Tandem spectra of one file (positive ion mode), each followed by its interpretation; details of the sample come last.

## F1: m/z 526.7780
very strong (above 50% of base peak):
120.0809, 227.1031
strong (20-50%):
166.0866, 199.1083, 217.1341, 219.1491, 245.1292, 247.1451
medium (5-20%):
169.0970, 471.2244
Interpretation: No confident formula. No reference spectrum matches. Retention time: 266 s.

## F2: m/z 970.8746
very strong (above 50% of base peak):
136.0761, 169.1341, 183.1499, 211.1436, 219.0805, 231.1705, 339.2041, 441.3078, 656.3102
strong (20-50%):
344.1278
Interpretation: By mass alone: 169.1341 C9H17N2O+, 136.0761 C8H10NO+. No confident formula. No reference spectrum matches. Retention time: 307 s.

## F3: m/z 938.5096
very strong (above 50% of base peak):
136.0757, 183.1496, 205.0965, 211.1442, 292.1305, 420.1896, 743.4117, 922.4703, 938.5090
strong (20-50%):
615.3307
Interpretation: No confident formula. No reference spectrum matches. Retention time: 278 s.

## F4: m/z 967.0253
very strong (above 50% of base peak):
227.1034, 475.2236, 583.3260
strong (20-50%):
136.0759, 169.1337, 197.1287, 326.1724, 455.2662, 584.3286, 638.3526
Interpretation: By mass alone: 136.0759 C8H10NO+. No confident formula. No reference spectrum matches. Retention time: 281 s.

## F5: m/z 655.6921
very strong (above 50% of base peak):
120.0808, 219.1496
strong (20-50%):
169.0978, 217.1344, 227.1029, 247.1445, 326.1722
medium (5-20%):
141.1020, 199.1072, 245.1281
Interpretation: No confident formula. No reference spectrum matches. Retention time: 249 s.

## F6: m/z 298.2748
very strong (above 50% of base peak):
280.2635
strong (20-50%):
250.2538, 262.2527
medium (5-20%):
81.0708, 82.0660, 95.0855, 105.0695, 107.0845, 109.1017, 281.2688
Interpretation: A weak lead: SPB 18:2;O2, C18H35NO2, [M+H]+. Confidence 0.58. Retention time: 351 s.
Peak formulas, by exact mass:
- 280.2635: C18H34NO+ (H2O lost)
- 262.2527: C18H32N+ (2 H2O lost)
- 250.2538: C17H32N+ (CH4O2 lost)
- 109.1017: C8H13+
- 105.0695: C8H9+
- 95.0855: C7H11+
- 82.0660: C5H8N+
- 81.0708: C6H9+

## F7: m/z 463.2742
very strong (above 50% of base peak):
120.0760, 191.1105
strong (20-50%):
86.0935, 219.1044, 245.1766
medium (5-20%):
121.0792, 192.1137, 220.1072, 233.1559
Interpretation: Ranked ion formulas (unconfirmed): C24H39N4O3S+ (85% of fragment height). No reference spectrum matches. Retention time: 234 s.

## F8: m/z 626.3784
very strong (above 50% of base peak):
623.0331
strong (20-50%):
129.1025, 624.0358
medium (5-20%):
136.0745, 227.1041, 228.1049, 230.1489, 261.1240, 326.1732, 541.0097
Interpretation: No confident formula. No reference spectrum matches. Retention time: 212 s.

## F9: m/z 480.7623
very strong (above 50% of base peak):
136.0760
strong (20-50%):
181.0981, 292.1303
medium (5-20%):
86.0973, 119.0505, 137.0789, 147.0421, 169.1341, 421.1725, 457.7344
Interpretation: By mass alone: 169.1341 C9H17N2O+, 136.0760 C8H10NO+, 86.0973 C5H12N+. No confident formula. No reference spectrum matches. Retention time: 261 s.

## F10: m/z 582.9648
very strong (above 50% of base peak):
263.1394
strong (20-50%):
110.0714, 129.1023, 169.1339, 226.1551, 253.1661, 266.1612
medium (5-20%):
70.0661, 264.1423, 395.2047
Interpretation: By mass alone: 169.1339 C9H17N2O+. No confident formula. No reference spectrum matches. Retention time: 213 s.

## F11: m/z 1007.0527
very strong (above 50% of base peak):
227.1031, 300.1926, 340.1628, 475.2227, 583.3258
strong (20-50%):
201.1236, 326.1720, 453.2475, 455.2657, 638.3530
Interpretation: No confident formula. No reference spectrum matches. Retention time: 299 s.

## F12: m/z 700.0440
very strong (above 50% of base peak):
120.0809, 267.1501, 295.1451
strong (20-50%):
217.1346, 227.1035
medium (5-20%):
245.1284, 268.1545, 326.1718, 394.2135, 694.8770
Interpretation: No confident formula. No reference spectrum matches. Retention time: 253 s.

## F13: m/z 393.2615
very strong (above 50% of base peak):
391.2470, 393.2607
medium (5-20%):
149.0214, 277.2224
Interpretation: Ion formula probably C21H38NaO5+. A better scan would help confirm this. Retention time: 365 s.

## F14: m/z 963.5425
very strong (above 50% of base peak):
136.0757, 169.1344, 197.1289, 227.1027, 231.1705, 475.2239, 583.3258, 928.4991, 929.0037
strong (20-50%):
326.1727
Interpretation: By mass alone: 169.1344 C9H17N2O+. No confident formula. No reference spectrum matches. Retention time: 283 s.

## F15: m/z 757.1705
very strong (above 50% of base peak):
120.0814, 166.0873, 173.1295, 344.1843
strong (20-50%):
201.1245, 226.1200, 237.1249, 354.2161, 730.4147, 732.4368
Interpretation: By mass alone: 166.0873 C9H12NO2+. No confident formula. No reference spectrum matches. Retention time: 220 s.

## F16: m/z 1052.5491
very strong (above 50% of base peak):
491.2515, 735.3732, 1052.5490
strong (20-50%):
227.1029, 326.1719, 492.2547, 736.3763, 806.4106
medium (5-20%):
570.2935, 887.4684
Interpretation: [M+H]+ of C55H73N9O12; a weak lead is CC(NC(=O)C(NC(=O)C(N)Cc1ccccc1)C(C)C)C(=O)N1CCCC1C(=O)NC(Cc1ccccc1)C(=O)N1CCCC1C(=O)NC(CCC(=O)O)C(=O)NC(C(=O)NC(Cc1ccccc1)C(=O)O)C(C)C or something close to it. Confidence 0.67. Retention time: 265 s.
Structure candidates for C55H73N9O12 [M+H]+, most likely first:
- 0.67 CC(NC(=O)C(NC(=O)C(N)Cc1ccccc1)C(C)C)C(=O)N1CCCC1C(=O)NC(Cc1ccccc1)C(=O)N1CCCC1C(=O)NC(CCC(=O)O)C(=O)NC(C(=O)NC(Cc1ccccc1)C(=O)O)C(C)C
- 0.33 none of these

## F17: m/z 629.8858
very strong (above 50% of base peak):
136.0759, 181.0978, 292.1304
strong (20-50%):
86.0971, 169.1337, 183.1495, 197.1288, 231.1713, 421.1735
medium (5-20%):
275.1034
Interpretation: By mass alone: 136.0759 C8H10NO+, 86.0971 C5H12N+. No confident formula. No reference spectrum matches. Retention time: 262 s.

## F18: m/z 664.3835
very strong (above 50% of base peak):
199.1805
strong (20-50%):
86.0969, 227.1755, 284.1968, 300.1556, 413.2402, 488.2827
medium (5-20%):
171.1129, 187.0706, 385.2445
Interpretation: By mass alone: 86.0969 C5H12N+. No confident formula. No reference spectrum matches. Retention time: 214 s.

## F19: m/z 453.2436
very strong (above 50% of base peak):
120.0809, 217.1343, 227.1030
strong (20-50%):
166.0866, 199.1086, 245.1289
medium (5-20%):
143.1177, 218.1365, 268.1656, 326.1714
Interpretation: No confident formula. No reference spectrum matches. Retention time: 247 s.

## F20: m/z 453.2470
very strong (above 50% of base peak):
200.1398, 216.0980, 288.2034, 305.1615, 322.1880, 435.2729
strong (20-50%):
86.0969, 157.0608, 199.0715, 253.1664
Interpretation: By mass alone: 157.0608 C6H9N2O3+, 86.0969 C5H12N+. No confident formula. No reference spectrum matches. Retention time: 210 s.

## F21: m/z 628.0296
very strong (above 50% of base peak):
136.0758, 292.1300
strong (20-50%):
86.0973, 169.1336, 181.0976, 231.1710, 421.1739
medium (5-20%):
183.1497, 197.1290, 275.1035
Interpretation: By mass alone: 86.0973 C5H12N+. No confident formula. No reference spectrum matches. Retention time: 260 s.

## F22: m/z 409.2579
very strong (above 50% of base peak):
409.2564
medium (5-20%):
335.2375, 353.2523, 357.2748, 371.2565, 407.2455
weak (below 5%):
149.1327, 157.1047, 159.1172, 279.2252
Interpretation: Ion formula probably C23H37O6+. Retention time: 329 s.

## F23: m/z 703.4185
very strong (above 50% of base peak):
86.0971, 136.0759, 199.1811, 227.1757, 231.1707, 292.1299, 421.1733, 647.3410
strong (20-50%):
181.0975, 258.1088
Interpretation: By mass alone: 136.0759 C8H10NO+, 86.0971 C5H12N+. No confident formula. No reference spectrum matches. Retention time: 275 s.

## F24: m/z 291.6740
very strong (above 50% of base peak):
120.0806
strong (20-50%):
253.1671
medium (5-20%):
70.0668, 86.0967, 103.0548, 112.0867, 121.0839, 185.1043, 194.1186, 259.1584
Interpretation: By mass alone: 86.0967 C5H12N+. No confident formula. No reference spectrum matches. Retention time: 215 s.

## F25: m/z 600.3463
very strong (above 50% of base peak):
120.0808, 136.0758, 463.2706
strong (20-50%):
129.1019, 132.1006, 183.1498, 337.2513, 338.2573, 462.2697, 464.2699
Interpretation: No confident formula. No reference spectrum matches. Retention time: 249 s.

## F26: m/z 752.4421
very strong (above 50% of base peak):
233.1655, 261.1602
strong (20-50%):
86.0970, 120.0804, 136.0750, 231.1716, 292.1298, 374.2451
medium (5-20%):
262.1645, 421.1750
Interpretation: By mass alone: 86.0970 C5H12N+. No confident formula. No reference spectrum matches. Retention time: 288 s.

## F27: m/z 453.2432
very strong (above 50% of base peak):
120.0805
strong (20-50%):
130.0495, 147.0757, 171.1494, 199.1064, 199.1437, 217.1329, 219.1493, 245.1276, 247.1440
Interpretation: By mass alone: 147.0757 C5H11N2O3+, 130.0495 C5H8NO3+. No confident formula. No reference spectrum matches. Retention time: 242 s.

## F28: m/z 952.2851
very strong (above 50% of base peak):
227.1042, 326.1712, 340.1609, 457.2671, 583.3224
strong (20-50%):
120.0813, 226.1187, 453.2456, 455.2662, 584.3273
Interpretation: No confident formula. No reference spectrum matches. Retention time: 299 s.

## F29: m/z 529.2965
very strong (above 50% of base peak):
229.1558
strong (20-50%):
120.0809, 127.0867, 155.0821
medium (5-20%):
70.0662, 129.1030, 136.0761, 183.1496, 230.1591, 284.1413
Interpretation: By mass alone: 136.0761 C8H10NO+, 127.0867 C6H11N2O+. No confident formula. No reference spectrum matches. Retention time: 220 s.

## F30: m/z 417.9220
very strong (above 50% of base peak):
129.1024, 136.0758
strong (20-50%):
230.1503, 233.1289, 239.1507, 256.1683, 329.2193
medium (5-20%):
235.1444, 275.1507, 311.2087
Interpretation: No confident formula. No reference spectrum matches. Retention time: 209 s.

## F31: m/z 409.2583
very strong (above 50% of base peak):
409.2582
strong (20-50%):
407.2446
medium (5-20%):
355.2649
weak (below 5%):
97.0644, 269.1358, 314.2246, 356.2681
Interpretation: Ranked ion formulas (unconfirmed): C23H37O6+ (59% of fragment height). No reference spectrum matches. Retention time: 335 s.

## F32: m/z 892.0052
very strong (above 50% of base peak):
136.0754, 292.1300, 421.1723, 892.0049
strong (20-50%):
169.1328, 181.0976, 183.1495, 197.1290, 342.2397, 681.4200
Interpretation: No confident formula. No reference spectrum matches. Retention time: 259 s.

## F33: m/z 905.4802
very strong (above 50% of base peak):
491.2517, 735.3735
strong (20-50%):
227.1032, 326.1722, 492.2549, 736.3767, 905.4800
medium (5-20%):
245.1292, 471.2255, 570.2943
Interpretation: Likely CC(NC(=O)C(N)C(C)C)C(=O)N1CCCC1C(=O)NC(Cc1ccccc1)C(=O)N1CCCC1C(=O)NC(CCC(=O)O)C(=O)NC(C(=O)NC(Cc1ccccc1)C(=O)O)C(C)C or a close isomer (C46H64N8O11, [M+H]+). Class: Carboxylic acids and derivatives. Confidence 0.78. Retention time: 247 s.
Structure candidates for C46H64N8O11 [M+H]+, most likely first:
- 0.78 CC(NC(=O)C(N)C(C)C)C(=O)N1CCCC1C(=O)NC(Cc1ccccc1)C(=O)N1CCCC1C(=O)NC(CCC(=O)O)C(=O)NC(C(=O)NC(Cc1ccccc1)C(=O)O)C(C)C
- 0.22 none of these
Peak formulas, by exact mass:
- 905.4800: C46H65N8O11+ precursor
- 245.1292: C14H17N2O2+

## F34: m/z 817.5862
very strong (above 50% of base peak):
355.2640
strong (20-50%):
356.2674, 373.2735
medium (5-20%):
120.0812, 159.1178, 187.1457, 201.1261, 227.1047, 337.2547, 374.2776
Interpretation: The ion is C48H81O10+. A better scan would help confirm this. Confidence 0.95. Retention time: 288 s.
Peak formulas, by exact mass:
- 373.2735: C24H37O3+
- 355.2640: C24H35O2+
- 337.2547: C24H33O+
- 159.1178: C12H15+

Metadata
Organism or sample type: Mus musculus
MS platform: impact
Method: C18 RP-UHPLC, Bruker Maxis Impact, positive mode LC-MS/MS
Tags: GNPS, Metabolomics, mus musculus
Accession: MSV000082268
